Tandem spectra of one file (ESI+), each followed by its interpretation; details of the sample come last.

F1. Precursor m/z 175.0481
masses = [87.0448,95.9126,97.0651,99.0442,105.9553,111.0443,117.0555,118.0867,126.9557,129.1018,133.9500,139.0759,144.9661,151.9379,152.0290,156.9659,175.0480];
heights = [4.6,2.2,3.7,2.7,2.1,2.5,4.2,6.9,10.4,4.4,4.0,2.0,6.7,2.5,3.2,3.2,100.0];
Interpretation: Ion formula C7H8N2NaO2+; adduct and structure open. Another ion of the same compound would help confirm this. Elutes at 0.6 min.

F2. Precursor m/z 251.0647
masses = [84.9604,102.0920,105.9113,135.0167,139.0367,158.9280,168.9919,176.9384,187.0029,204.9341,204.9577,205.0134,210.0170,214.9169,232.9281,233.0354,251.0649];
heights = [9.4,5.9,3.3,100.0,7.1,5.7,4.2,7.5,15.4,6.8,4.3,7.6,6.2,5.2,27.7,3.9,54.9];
assignment = ["","","","C4H4N2NaO2+","C5H8NaO3+","","","","","","","","","","","","C9H12N2NaO5+ (precursor)"]
Interpretation: [M+Na]+ of C9H12N2O5; best candidate, uncertain: deoxyuridine, O=c1ccn(C2CC(O)C(CO)O2)c(=O)[nH]1. Estimated probability 0.52. Elutes at 0.7 min.
Structure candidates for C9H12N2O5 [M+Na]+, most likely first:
  deoxyuridine, O=c1ccn(C2CC(O)C(CO)O2)c(=O)[nH]1, p=0.52
  not listed, p=0.48

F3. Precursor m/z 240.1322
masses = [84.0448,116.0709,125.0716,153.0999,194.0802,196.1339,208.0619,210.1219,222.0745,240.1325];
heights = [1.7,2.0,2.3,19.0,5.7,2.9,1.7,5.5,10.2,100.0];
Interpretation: Mass differences fit CH2O to 210.1219. Low-mass fragments fit 116.0709 C5H10NO2+, 84.0448 C4H6NO+. Elutes at 0.7 min.

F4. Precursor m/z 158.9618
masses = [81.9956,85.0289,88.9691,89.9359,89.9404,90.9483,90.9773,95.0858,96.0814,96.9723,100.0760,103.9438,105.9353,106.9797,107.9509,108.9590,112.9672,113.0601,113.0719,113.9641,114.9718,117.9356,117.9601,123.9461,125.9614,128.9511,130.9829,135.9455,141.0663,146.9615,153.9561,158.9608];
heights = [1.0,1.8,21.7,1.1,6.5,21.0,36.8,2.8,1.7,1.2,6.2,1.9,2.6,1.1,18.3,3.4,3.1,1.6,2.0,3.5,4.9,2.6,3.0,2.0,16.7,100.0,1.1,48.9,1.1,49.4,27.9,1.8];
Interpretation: Reads as inorganic or metal-containing ion. Estimated probability 0.80. Elutes at 0.7 min.

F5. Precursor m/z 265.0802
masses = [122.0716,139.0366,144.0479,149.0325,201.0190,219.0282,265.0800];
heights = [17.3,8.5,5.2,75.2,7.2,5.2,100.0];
assignment = ["","C5H8NaO3+","","C5H6N2NaO2+","","C9H8NaO5+ (loss of CH6N2)","C10H14N2NaO5+ (precursor)"]
Interpretation: [M+Na]+ of C10H14N2O5, probably Thymidine, Cc1cn(C2CC(O)C(CO)O2)c(=O)[nH]c1=O. Estimated probability 0.77. Elutes at 0.8 min.
Structure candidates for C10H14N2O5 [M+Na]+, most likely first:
  Thymidine, Cc1cn(C2CC(O)C(CO)O2)c(=O)[nH]c1=O, p=0.77
  not listed, p=0.23

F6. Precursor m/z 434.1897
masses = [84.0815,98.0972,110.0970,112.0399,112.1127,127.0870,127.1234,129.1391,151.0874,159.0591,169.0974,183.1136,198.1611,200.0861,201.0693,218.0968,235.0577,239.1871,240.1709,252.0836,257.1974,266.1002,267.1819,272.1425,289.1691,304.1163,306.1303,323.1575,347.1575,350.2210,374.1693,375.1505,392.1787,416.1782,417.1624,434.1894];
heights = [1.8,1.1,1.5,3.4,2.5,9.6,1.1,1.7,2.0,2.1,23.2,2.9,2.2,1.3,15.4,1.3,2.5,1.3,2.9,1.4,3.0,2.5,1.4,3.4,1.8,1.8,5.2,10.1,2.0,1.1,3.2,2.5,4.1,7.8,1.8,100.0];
assignment = ["C5H10N+","C6H12N+","C7H12N+","C5H6NO2+","C7H14N+","C6H11N2O+","C7H15N2+","C7H17N2+","C8H11N2O+","C6H11N2OS+","C8H13N2O2+","C9H15N2O2+","C10H20N3O+","C8H14N3OS+","C8H13N2O2S+","","","C12H23N4O+","C12H22N3O2+","C8H18N3O2S2+","C12H25N4O2+","C9H20N3O2S2+","C13H23N4O2+","C12H22N3O2S+","C12H25N4O2S+","C12H22N3O2S2+","C12H24N3O2S2+","C12H27N4O2S2+","C14H27N4O2S2+ (loss of C3H5NO2)","C17H28N5O3+ (loss of H4OS2)","C15H28N5O2S2+ (loss of C2H4O2)","","C15H30N5O3S2+ (loss of C2H2O)","C17H30N5O3S2+ (loss of H2O)","C17H29N4O4S2+ (loss of NH3)","C17H32N5O4S2+ (precursor)"]
Interpretation: Likely formula C17H31N5O4S2 ([M+H]+, ion C17H32N5O4S2+). Estimated probability 0.86. Elutes at 0.8 min.

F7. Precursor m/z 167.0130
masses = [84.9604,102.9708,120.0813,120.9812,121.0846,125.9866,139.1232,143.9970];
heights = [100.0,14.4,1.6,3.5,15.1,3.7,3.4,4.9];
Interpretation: Reads as inorganic or metal-containing ion. Estimated probability 0.80. Elutes at 0.8 min.

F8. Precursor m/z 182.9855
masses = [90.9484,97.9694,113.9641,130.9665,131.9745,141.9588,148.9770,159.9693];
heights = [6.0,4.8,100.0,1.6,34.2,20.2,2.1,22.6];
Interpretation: Reads as inorganic or metal-containing ion. Estimated probability 0.80. Elutes at 1.6 min.

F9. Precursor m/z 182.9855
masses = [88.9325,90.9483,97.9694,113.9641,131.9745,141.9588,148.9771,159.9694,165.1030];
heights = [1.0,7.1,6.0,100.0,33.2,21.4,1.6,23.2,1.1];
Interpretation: Reads as inorganic or metal-containing ion. Estimated probability 0.80. Elutes at 2.2 min.

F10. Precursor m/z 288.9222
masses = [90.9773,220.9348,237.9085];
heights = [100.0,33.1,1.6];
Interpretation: Reads as inorganic or metal-containing ion. This scan alone may not settle the call. Estimated probability 0.77. Elutes at 2.2 min.

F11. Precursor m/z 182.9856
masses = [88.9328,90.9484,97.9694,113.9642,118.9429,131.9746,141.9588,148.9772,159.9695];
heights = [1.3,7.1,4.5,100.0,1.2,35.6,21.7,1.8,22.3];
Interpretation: Reads as inorganic or metal-containing ion. Estimated probability 0.80. Elutes at 2.6 min.

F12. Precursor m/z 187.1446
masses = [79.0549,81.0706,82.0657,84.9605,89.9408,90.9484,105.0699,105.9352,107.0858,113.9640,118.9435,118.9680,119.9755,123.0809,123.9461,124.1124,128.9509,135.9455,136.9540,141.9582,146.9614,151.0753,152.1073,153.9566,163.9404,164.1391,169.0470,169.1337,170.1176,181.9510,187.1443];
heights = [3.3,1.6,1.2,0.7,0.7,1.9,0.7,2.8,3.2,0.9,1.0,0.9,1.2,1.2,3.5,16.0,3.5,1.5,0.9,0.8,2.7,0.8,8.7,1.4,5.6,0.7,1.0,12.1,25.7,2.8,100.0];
assignment = ["C6H7+","C6H9+","C5H8N+","","","","","","C8H11+ (loss of CH8N2O2)","","","","","C8H11O+ (loss of CH8N2O)","","C8H14N+ (loss of CH5NO2)","","","","","","","C9H14NO+ (loss of H2O + NH3)","","","","","C9H17N2O+ (loss of H2O)","C9H16NO2+ (loss of NH3)","","C9H19N2O2+ (precursor)"]
Interpretation: Likely formula C9H18N2O2 ([M+H]+, ion C9H19N2O2+). Estimated probability 0.80. Elutes at 2.8 min.

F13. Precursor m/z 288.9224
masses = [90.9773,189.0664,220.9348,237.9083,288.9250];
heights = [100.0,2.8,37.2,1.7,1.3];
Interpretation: Reads as inorganic or metal-containing ion. Estimated probability 0.65. Elutes at 2.8 min.

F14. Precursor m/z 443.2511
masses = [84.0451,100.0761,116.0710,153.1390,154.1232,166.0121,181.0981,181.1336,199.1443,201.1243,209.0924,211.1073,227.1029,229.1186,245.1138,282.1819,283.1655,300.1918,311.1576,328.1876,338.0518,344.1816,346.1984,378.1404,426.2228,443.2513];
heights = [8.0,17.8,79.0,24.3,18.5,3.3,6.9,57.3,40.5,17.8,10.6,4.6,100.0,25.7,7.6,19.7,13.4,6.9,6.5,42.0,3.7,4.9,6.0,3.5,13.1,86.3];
assignment = ["C4H6NO+","C5H10NO+","C5H10NO2+","C9H17N2+","C9H16NO+","","C9H13N2O2+","C10H17N2O+","C10H19N2O2+","C9H17N2O3+","C10H13N2O3+","","C10H15N2O4+","C10H17N2O4+","C10H17N2O5+","C14H24N3O3+","C14H23N2O4+","C14H26N3O4+","C10H23N4O7+","C15H26N3O5+","","C15H26N3O6+ (loss of C5H9NO)","C15H28N3O6+ (loss of C5H7NO)","","C20H32N3O7+ (loss of NH3)","C20H35N4O7+ (precursor)"]
Interpretation: Likely formula C20H34N4O7 ([M+H]+, ion C20H35N4O7+). Likely class: Carboxylic acids and derivatives. Estimated probability 0.82. Elutes at 2.9 min.

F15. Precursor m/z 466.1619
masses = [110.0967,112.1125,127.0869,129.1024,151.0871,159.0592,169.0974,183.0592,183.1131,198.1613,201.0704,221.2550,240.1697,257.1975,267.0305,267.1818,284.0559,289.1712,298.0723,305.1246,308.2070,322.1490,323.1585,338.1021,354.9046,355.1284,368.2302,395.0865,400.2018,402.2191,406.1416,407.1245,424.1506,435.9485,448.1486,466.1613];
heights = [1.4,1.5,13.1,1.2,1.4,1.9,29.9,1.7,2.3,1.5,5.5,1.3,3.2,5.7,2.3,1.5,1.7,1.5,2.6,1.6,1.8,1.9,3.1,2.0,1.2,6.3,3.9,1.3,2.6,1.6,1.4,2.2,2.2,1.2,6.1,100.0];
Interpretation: Tentative formulas, best first: C19H29N3NaO7S+, score 0.38. Elutes at 2.9 min.

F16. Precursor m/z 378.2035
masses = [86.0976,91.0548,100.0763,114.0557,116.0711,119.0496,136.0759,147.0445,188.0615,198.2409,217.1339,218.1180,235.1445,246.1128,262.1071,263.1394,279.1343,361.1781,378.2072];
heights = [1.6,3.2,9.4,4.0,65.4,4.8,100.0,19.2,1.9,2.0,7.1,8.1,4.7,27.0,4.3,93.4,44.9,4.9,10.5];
assignment = ["","","C5H10NO+","C5H8NO2+","C5H10NO2+","C8H7O+","C8H10NO+","C9H7O2+","","","C13H17N2O+","C13H16NO2+","C13H19N2O2+","C14H16NO3+","C14H16NO4+","C14H19N2O3+","C14H19N2O4+ (loss of C5H9NO)","C19H25N2O5+ (loss of NH3)","C19H28N3O5+ (precursor)"]
Interpretation: [M+H]+ of C19H27N3O5; a weak lead is Val-Tyr-Pro, CC(C)C(N)C(=O)NC(Cc1ccc(O)cc1)C(=O)N1CCCC1C(=O)O or something close to it. Estimated probability 0.52. Elutes at 3.0 min.
Structure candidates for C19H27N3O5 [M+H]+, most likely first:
  Val-Tyr-Pro, CC(C)C(N)C(=O)NC(Cc1ccc(O)cc1)C(=O)N1CCCC1C(=O)O, p=0.13
  NCCCCC(=O)NC(Cc1ccc(O)cc1)C(=O)N1CCCC1C(=O)O (in silico), p=0.11
  Tyr-Val-Pro, CC(C)C(NC(=O)C(N)Cc1ccc(O)cc1)C(=O)N1CCCC1C(=O)O, p=0.07
  not listed, p=0.69

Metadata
Source: Mus musculus
Acquired on: Q Exactive
Health: healthy
Material: feces
Extract: methanol-water (4:1)
Method: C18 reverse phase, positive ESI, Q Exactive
Treatment: iron-enriched diet (0.6% Fe)
Time: day 75
Data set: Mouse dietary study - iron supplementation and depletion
